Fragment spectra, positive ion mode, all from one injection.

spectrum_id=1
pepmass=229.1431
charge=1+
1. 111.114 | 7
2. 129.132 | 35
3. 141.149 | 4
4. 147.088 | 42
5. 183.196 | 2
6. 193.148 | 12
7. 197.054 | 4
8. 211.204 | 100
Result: Ion formula probably C12H21O4+. This scan alone may not settle the call. Much of the strong signal is not assigned to this ion. Observed at 0.6 min.

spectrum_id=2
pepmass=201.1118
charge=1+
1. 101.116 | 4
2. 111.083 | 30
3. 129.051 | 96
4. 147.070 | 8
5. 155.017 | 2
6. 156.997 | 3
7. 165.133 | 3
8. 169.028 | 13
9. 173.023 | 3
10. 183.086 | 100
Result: Ion formula probably C10H17O4+. This scan alone may not settle the call. Much of the strong signal is not assigned to this ion. Observed at 0.6 min.

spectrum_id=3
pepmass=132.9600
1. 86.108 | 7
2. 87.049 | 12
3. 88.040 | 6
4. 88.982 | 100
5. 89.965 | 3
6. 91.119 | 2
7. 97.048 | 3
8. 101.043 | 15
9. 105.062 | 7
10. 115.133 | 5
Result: Reads as inorganic or metal-containing ion. This scan alone may not settle the call. Observed at 0.6 min.

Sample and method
Organism or sample type: Homo sapiens
Mass spectrometer: LTQ Orbitrap Velos (Thermo Scientific)
Sample: material: maternal plasma
Title: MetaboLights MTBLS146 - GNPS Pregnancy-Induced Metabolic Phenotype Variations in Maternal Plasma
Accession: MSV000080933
